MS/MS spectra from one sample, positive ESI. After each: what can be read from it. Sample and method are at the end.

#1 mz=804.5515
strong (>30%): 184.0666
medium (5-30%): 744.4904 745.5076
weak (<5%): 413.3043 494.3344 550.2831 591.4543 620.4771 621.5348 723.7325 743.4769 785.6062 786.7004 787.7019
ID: The ion is C46H79NO8P+. This scan alone may not settle the call. RT 16.2 min.

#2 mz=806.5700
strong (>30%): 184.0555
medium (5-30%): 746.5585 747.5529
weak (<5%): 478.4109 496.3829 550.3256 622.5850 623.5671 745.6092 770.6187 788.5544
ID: Ion formula probably C46H81NO8P+. This scan alone may not settle the call. Much of the strong signal is not assigned to this ion. RT 18.4 min.

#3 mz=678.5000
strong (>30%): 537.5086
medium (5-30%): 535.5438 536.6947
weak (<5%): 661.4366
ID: Reads as inorganic or metal-containing ion. (p = 0.65). RT 18.0 min.

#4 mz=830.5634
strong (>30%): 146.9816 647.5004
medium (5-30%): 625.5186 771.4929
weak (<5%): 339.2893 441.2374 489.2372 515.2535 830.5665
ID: Ion C46H82NNaO8P+, likely [M+Na]+ of C46H82NO8P; structure open. Class: Glycerophospholipids. (p = 0.78). RT 18.7 min.
Peak assignments: m/z 830.5665 C46H82NNaO8P+ (precursor) | m/z 771.4929 C43H73NaO8P+ loss of C3H9N | m/z 625.5186 C41H69O4+ | m/z 146.9816 C2H5NaO4P+

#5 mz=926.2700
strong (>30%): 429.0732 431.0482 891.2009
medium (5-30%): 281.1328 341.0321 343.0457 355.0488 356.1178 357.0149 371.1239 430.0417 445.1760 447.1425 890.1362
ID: Reads as siloxane background ion. This scan alone may not settle the call. (p = 0.89). RT 17.4 min.

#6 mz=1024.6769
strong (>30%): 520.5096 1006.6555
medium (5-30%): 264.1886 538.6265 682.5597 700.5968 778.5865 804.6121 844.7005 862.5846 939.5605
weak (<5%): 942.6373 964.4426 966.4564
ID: Ion formula probably C52H98NO18+. RT 17.7 min.

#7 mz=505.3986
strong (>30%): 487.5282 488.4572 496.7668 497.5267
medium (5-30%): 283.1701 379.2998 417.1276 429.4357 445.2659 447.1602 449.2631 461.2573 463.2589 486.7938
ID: Ion formula probably C30H53N2O4+. This scan alone may not settle the call. Much of the strong signal is not assigned to this ion. RT 17.0 min.

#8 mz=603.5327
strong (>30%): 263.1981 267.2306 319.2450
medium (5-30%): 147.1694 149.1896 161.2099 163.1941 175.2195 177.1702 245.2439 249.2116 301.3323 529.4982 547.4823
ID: Ion formula probably C39H71O4+. RT 17.5 min.

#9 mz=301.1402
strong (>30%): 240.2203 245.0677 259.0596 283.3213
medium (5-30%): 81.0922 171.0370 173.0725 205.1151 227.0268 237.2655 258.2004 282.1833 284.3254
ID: The ion is C16H22NaO4+. This ion alone may not settle the call. RT 17.7 min.

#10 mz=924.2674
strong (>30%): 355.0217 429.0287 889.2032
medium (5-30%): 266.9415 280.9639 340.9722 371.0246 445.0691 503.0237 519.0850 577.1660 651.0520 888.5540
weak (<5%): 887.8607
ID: Reads as siloxane background ion. This scan alone may not settle the call. (p = 0.93). RT 17.4 min.

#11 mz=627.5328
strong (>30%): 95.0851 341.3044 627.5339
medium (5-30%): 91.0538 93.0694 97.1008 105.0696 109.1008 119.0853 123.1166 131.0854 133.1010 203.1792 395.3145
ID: Ion formula probably C41H71O4+. RT 17.2 min.
Peak assignments: m/z 627.5339 C41H71O4+ (precursor) | m/z 395.3145 C24H43O4+ | m/z 341.3044 C21H41O3+ | m/z 203.1792 C15H23+ | m/z 133.1010 C10H13+ | m/z 131.0854 C10H11+ | m/z 123.1166 C9H15+ | m/z 119.0853 C9H11+ | m/z 109.1008 C8H13+ | m/z 105.0696 C8H9+ | m/z 97.1008 C7H13+ | m/z 95.0851 C7H11+ | m/z 93.0694 C7H9+ | m/z 91.0538 C7H7+

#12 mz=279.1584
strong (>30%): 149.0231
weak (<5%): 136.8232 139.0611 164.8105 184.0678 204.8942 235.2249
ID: Ion C16H23O4+, likely [M+H]+ of C16H22O4; structure open. (p = 0.70). RT 18.4 min.
Ranked candidates for C16H22O4 [M+H]+: Dibutyl phthalate, CCCCOC(=O)c1ccccc1C(=O)OCCCC: 0.29 | Diisobutyl phthalate, CC(C)COC(=O)c1ccccc1C(=O)OCC(C)C: 0.08 | Octyl hydrogen phthalate, CCCCCCCCOC(=O)c1ccccc1C(=O)O: 0.06 | other: 0.57
Peak assignments: m/z 149.0231 C8H5O3+ loss of C8H18O

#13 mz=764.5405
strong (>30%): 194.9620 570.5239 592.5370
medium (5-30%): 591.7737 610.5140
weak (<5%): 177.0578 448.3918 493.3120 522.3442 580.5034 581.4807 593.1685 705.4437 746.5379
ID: Ion formula probably C40H79NO10P+. This scan alone may not settle the call. RT 16.2 min.

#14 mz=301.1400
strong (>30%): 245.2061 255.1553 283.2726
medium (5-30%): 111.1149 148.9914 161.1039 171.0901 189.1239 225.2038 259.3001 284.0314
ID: The ion is C16H22NaO4+. This ion alone may not settle the call. RT 16.2 min.

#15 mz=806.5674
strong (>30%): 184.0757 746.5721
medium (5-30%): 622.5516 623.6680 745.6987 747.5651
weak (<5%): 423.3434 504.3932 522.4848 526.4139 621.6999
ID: Ion C46H81NO8P+, likely [M+H]+ of C46H80NO8P; structure open. (p = 0.86). RT 17.8 min.
Peak assignments: m/z 747.5651 C45H80O6P+ loss of CHNO2 | m/z 184.0757 C12H10NO+

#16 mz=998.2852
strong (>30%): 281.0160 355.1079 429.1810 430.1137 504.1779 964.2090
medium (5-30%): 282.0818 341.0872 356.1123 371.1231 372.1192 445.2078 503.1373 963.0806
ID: Reads as siloxane background ion. This scan alone may not settle the call. (p = 0.93). RT 18.9 min.

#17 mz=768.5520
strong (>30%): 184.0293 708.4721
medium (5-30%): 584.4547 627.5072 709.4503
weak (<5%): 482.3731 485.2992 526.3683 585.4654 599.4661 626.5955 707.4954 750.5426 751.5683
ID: Ion formula probably C43H79NO8P+. This scan alone may not settle the call. RT 17.7 min.

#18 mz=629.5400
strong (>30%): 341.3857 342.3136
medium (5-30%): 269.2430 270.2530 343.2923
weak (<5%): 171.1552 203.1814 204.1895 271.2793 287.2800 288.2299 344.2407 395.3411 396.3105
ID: Ion formula probably C41H71O4+. What was isolated is the M+2 isotope of that ion. RT 17.2 min.

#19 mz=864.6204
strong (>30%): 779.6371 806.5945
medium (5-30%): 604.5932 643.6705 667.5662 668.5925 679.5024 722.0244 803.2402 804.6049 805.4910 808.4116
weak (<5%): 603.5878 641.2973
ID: Tentatively the lipid SHexCer 40:0;O3 (C46H91NO12S, [M+H-H2O]+). (p = 0.66). RT 17.3 min.
Peak assignments: m/z 604.5932 C44H76+• | m/z 603.5878 C41H79S+

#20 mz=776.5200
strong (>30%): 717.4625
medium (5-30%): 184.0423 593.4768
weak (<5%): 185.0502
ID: The ion is C42H76NNaO8P+. This scan alone may not settle the call. Much of the strong signal is not assigned to this ion. RT 16.5 min.

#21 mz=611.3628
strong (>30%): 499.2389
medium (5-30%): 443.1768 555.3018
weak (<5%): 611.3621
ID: Ion formula probably C40H52O3P+. Class: Benzene and substituted derivatives. (p = 0.66). RT 16.5 min.
Ranked candidates for C40H51O3P [M+H]+: CC(C)(C)c1ccc(OP(Oc2ccc(-c3ccccc3)cc2)Oc2ccc(C(C)(C)C)cc2C(C)(C)C)c(C(C)(C)C)c1 (in silico): 0.10 | other: 0.90
Peak assignments: m/z 611.3621 C40H52O3P+ (precursor) | m/z 555.3018 C36H44O3P+ loss of C4H8 | m/z 499.2389 C32H36O3P+ loss of C8H16 | m/z 443.1768 C28H28O3P+ loss of C12H24

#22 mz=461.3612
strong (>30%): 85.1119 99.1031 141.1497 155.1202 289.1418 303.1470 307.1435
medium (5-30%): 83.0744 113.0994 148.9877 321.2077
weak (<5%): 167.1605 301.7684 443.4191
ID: The ion is C29H49O4+. This scan alone may not settle the call. Much of the strong signal is not assigned to this ion. RT 16.5 min.

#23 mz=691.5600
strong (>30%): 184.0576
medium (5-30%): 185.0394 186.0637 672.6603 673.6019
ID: Reads as inorganic or metal-containing ion. This scan alone may not settle the call. (p = 0.78). RT 17.1 min.

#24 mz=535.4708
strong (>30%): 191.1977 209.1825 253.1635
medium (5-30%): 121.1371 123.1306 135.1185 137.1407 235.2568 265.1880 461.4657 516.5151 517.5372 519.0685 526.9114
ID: Ion formula probably C34H63O4+. This scan alone may not settle the call. RT 18.1 min.

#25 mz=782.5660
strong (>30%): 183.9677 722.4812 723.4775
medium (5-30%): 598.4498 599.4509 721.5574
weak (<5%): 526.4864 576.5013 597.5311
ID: Tentatively the lipid PC 34:1 (C42H82NO8P, [M+Na]+). RT 18.8 min.

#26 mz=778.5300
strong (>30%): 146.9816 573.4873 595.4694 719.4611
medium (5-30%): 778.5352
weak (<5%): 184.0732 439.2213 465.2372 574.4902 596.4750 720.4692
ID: Ion formula probably C42H78NNaO8P+. Class: Glycerophospholipids. (p = 0.51). RT 16.9 min.
Peak assignments: m/z 778.5352 C42H78NNaO8P+ (precursor) | m/z 719.4611 C39H69NaO8P+ loss of C3H9N | m/z 573.4873 C37H65O4+ | m/z 146.9816 C2H5NaO4P+

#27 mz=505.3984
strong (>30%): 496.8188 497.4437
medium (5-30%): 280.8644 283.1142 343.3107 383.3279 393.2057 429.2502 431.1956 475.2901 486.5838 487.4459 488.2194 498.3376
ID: The ion is C30H53N2O4+. This scan alone may not settle the call. Much of the strong signal is not assigned to this ion. RT 16.1 min.

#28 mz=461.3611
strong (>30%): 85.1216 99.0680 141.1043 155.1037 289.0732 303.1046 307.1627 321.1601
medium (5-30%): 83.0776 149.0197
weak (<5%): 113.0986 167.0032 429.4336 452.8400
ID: Ion formula probably C29H49O4+. This scan alone may not settle the call. Much of the strong signal is not assigned to this ion. RT 16.2 min.

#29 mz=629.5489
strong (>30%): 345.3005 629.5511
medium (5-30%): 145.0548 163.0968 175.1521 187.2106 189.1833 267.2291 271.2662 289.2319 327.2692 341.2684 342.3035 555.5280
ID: Ion formula probably C41H73O4+. (p = 0.56). RT 17.9 min.
Peak assignments: m/z 629.5511 C41H73O4+ (precursor) | m/z 345.3005 C20H41O4+ | m/z 341.2684 C20H37O4+ | m/z 163.0968 C7H15O4+

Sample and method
Species: Homo sapiens
Instrument: LTQ Velos ETD
Material: blood plasma
Clinical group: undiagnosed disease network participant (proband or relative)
Method: LC-MS/MS lipidomics, positive mode
Title: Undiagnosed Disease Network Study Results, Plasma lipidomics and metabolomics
